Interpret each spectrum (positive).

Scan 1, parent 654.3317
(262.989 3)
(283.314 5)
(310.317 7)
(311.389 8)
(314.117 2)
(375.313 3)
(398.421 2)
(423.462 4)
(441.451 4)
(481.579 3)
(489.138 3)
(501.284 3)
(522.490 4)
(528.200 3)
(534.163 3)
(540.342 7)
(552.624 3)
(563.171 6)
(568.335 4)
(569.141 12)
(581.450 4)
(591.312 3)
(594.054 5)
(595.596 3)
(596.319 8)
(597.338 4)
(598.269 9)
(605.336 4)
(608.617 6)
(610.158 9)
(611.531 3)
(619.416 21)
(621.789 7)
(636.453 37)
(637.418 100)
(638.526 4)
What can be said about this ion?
Best ion formula, uncertain: C33H54NO8P2+. This scan alone may not settle the call. Much of the strong signal is not assigned to this ion. Eluted at 1395 s.

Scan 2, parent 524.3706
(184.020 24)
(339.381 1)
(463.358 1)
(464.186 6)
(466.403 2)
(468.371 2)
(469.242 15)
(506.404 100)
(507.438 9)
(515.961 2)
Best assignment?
Best ion formula, uncertain: C26H55NO7P+. Much of the strong signal is not assigned to this ion. Eluted at 1399 s.

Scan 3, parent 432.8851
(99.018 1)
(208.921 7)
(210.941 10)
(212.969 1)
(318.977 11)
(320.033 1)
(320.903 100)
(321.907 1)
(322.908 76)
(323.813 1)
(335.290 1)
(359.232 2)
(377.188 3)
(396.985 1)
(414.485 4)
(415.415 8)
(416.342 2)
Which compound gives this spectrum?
Reads as inorganic or metal-containing ion. This scan alone may not settle the call. (p = 0.78). Eluted at 1403 s.

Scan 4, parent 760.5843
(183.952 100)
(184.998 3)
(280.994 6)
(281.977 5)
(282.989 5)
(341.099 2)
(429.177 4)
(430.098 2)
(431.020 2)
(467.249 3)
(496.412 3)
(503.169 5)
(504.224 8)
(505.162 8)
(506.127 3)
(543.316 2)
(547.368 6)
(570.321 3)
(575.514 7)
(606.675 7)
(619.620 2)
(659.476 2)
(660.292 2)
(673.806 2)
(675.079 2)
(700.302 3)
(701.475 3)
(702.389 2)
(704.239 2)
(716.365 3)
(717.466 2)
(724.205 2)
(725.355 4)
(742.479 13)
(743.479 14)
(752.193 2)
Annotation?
Best ion formula, uncertain: C42H83NO8P+. This scan alone may not settle the call. Much of the strong signal is not assigned to this ion. Eluted at 1405 s.

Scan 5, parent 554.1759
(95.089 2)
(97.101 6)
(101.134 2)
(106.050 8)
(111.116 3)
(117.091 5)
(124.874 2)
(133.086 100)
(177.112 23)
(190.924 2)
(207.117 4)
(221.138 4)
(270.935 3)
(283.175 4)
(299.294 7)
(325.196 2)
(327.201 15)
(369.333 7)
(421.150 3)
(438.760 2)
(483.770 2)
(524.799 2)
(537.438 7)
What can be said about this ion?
Low-mass fragments fit 133.086 C6H13O3+, 106.050 C3H8NO3+, 97.101 C7H13+. Often a marker: 133.086 (polyethylene glycol unit); isomers are possible. Formula: undetermined. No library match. Eluted at 1412 s.

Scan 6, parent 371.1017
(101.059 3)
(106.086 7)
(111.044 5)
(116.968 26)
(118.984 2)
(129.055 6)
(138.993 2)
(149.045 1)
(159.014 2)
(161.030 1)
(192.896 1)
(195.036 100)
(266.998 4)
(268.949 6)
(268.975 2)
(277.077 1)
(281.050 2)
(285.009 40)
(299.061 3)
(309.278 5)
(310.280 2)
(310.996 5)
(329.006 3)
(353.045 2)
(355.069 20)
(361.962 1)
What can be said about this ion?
Reads as siloxane background ion. (p = 0.95). Eluted at 1413 s.

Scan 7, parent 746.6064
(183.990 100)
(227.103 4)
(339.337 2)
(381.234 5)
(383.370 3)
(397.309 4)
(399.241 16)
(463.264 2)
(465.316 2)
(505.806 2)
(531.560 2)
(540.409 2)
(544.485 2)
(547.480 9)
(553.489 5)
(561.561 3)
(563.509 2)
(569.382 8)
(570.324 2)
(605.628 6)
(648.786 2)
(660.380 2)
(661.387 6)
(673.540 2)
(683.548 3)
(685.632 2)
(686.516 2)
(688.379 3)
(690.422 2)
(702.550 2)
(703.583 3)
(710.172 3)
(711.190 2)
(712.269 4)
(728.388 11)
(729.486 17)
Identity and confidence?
Best ion formula, uncertain: C42H85NO7P+. This scan alone may not settle the call. Eluted at 1426 s.

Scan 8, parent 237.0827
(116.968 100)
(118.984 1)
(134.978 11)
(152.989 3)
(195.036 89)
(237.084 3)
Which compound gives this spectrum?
Reads as calcium adduct ion (CaC8H21O3S+). (p = 0.93). Eluted at 1431 s.

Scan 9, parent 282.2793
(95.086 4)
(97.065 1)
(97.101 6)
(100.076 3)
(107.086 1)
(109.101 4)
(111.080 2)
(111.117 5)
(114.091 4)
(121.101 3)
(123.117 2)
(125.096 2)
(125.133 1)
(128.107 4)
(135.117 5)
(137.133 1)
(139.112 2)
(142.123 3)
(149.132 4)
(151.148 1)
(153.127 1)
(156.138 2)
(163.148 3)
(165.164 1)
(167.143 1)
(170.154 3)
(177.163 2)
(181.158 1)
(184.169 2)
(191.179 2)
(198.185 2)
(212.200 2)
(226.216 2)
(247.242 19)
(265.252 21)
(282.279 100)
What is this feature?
A weak lead: FA 18:1 amide, C18H35NO, [M+H]+. (p = 0.61). Eluted at 1441 s.
Fragment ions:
  m/z 282.279 C18H36NO+ precursor
  m/z 265.252 C18H33O+ (NH3 lost)
  m/z 247.242 C18H31+ (H2O + NH3 lost)
  m/z 226.216 C14H28NO+ (C4H8 lost)
  m/z 212.200 C13H26NO+ (C5H10 lost)
  m/z 198.185 C12H24NO+ (C6H12 lost)
  m/z 184.169 C11H22NO+ (C7H14 lost)
  m/z 181.158 C12H21O+ (C6H15N lost)
  m/z 170.154 C10H20NO+ (C8H16 lost)
  m/z 167.143 C11H19O+ (C7H17N lost)
  m/z 165.164 C12H21+ (C6H15NO lost)
  m/z 156.138 C9H18NO+ (C9H18 lost)
  m/z 153.127 C10H17O+ (C8H19N lost)
  m/z 151.148 C11H19+ (C7H17NO lost)
  m/z 149.132 C11H17+ (C7H19NO lost)
  m/z 142.123 C8H16NO+ (C10H20 lost)
  m/z 139.112 C9H15O+ (C9H21N lost)
  m/z 137.133 C10H17+ (C8H19NO lost)
  m/z 135.117 C10H15+ (C8H21NO lost)
  m/z 128.107 C7H14NO+ (C11H22 lost)
  m/z 125.133 C9H17+ (C9H19NO lost)
  m/z 125.096 C8H13O+ (C10H23N lost)
  m/z 123.117 C9H15+ (C9H21NO lost)
  m/z 121.101 C9H13+ (C9H23NO lost)
  m/z 114.091 C6H12NO+ (C12H24 lost)
  m/z 111.117 C8H15+ (C10H21NO lost)
  m/z 111.080 C7H11O+ (C11H25N lost)
  m/z 109.101 C8H13+ (C10H23NO lost)
  m/z 107.086 C8H11+ (C10H25NO lost)
  m/z 100.076 C5H10NO+ (C13H26 lost)
  m/z 97.101 C7H13+ (C11H23NO lost)
  m/z 97.065 C6H9O+ (C12H27N lost)
  m/z 95.086 C7H11+ (C11H25NO lost)

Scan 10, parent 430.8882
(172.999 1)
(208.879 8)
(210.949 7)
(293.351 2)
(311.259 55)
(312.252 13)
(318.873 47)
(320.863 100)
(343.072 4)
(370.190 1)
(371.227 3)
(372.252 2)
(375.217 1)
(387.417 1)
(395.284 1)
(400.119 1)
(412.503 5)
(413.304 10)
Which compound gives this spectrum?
Reads as inorganic or metal-containing ion. This scan alone may not settle the call. (p = 0.78). Eluted at 1444 s.

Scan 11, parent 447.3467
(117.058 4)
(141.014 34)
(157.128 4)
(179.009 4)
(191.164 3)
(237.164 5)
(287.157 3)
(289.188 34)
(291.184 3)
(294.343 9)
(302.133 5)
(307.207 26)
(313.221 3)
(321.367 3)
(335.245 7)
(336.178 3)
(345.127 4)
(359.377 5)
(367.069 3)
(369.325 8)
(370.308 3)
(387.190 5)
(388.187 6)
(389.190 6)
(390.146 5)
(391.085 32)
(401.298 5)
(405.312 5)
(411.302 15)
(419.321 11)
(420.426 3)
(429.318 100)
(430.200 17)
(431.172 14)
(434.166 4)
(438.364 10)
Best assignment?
Best ion formula, uncertain: C28H47O4+. This scan alone may not settle the call. Much of the strong signal is not assigned to this ion. Eluted at 1453 s.

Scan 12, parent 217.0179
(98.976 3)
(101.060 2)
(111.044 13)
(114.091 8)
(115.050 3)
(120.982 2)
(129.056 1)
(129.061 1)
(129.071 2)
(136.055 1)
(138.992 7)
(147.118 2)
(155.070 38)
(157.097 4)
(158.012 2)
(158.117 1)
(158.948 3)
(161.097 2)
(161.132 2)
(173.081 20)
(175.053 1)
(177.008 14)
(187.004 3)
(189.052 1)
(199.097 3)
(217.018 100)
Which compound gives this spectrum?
Low-mass fragments fit 111.044 C6H7O2+. Formula: undetermined. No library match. Eluted at 1454 s.

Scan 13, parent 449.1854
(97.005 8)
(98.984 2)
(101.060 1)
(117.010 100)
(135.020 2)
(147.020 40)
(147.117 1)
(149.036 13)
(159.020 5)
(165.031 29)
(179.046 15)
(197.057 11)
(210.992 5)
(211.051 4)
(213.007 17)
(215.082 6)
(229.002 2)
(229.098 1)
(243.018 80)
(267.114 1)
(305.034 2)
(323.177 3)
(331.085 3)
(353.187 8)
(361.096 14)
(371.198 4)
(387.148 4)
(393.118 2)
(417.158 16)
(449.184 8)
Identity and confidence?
Best ion formula, uncertain: C20H35O7P2+. (p = 0.58). Eluted at 1457 s.
Fragment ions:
  m/z 449.184 C20H35O7P2+ precursor
  m/z 417.158 C19H31O6P2+ (CH4O lost)
  m/z 387.148 C18H29O5P2+ (C2H6O2 lost)
  m/z 361.096 C15H23O6P2+ (C5H12O lost)
  m/z 353.187 C19H30O4P+ (CH5O3P lost)
  m/z 243.018 C6H13O6P2+
  m/z 215.082 C10H16O3P+
  m/z 213.007 C5H11O5P2+
  m/z 211.051 C10H12O3P+
  m/z 210.992 C5H9O5P2+
  m/z 179.046 C6H12O4P+
  m/z 165.031 C5H10O4P+
  m/z 159.020 C6H8O3P+
  m/z 149.036 C5H10O3P+
  m/z 147.020 C5H8O3P+
  m/z 97.005 CH6O3P+

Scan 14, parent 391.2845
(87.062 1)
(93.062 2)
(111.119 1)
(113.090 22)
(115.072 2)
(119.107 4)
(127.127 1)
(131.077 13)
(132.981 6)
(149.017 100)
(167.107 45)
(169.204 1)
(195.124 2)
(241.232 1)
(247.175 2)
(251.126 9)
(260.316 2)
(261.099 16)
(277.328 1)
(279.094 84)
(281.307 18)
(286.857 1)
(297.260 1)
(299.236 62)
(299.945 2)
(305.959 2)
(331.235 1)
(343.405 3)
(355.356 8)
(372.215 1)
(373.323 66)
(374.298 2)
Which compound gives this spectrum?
Best ion formula, uncertain: C24H39O4+. Much of the strong signal is not assigned to this ion. Eluted at 1472 s.

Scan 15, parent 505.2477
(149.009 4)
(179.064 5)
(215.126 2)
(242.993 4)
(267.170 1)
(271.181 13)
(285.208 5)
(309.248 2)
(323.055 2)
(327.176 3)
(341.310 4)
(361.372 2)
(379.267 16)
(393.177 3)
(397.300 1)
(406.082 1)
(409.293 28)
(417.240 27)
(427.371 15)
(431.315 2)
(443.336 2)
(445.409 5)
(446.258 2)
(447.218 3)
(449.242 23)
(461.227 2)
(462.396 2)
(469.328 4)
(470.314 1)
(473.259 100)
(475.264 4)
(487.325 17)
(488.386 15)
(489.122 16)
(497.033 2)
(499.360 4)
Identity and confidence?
Best ion formula, uncertain: C24H43O7P2+. This scan alone may not settle the call. Eluted at 1475 s.

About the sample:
Sample origin: Homo sapiens
Instrument: LTQ Orbitrap Velos
Method: lipidomics LC-MS/MS, positive mode, C18 column, LTQ Orbitrap Velos
Treatment: mock infection
Material: cultured lung cells, lipid extract
Time: 12 h
Strain: Calu-3
Extract: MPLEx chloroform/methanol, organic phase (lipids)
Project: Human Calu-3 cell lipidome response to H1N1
Keywords: omics, lipidomics, H7N9
